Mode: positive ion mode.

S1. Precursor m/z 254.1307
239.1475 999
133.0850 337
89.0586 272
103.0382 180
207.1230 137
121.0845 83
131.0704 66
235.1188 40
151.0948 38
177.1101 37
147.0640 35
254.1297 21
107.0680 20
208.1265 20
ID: No confident match or formula. Retention 109 s.

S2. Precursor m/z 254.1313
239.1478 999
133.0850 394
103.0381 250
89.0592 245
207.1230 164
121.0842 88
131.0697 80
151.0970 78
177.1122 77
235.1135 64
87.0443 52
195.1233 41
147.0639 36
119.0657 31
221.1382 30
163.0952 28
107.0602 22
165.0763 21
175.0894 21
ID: Not annotated. Retention 111 s.

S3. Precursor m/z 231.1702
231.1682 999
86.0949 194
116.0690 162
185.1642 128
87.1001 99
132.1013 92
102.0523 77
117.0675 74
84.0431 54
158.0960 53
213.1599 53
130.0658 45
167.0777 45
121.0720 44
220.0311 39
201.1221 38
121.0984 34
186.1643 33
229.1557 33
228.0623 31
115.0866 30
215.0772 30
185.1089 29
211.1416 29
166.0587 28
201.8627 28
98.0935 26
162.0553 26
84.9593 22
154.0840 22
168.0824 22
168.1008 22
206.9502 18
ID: Likely formula C11H22N2O3 ([M+H]+, ion C11H23N2O3+). Retention 111 s.

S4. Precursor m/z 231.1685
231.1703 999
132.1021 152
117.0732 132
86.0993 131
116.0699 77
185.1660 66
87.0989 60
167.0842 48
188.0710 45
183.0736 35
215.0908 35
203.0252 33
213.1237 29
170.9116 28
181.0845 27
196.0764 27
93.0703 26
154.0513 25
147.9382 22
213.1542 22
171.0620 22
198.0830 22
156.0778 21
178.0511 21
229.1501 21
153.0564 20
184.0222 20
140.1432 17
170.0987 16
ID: Small ions: 140.1432 C9H18N+, 116.0699 C5H10NO2+. Retention 112 s.

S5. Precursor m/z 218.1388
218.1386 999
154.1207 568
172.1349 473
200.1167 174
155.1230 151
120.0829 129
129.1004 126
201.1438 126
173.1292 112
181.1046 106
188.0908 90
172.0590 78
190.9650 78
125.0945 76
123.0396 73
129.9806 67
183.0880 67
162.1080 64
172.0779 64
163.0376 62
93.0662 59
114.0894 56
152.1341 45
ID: Ion formula C10H20NO4+; adduct and structure open. This scan alone may not settle the call. Retention 113 s.

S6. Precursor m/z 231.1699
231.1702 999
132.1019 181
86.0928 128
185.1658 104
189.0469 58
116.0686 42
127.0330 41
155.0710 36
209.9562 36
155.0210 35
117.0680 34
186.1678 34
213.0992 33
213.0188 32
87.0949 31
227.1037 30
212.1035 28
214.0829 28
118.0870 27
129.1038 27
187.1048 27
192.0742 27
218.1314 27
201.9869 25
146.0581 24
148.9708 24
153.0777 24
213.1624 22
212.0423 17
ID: Likely formula C11H22N2O3 ([M+H]+, ion C11H23N2O3+). Retention 113 s.

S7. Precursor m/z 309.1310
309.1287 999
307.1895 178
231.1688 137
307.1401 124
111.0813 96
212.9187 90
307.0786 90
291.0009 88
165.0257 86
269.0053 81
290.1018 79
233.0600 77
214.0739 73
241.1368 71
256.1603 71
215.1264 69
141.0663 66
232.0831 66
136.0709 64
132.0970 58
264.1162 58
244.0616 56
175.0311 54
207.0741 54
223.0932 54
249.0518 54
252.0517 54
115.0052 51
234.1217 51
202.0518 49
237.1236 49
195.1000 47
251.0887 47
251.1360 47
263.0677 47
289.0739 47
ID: Tentative composition C14H22NaO6+. Another ion of the same compound would help confirm this. Retention 114 s.

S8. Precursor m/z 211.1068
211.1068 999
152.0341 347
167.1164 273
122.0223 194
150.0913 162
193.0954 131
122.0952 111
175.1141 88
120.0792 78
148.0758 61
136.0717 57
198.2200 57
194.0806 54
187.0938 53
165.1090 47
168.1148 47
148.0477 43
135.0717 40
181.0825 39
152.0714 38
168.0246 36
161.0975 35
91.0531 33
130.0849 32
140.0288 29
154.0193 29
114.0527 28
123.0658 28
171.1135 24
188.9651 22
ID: Tentative composition C10H15N2O3+. Retention 117 s.
Assigned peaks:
  91.0531 C7H7+
  120.0792 C8H10N+ (C2H5NO3 lost)
  122.0223 C6H4NO2+ (C4H11NO lost)
  122.0952 C8H12N+ (C2H3NO3 lost)
  130.0849 C6H12NO2+ (C4H3NO lost)
  148.0758 C9H10NO+ (CH5NO2 lost)
  150.0913 C9H12NO+ (CH3NO2 lost)
  152.0341 C7H6NO3+ (C3H9N lost)
  167.1164 C9H15N2O+ (CO2 lost)
  193.0954 C10H13N2O2+ (H2O lost)
  194.0806 C10H12NO3+ (NH3 lost)
  211.1068 precursor

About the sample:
Sample origin: Homo sapiens
Acquired on: maXis impact HD
Study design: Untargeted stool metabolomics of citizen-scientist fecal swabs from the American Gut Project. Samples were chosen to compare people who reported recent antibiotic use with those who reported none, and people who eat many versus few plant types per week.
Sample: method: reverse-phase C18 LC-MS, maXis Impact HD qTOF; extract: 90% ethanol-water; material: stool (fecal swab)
Dataset: American Gut Phase 1 - Metabolomics
Accession: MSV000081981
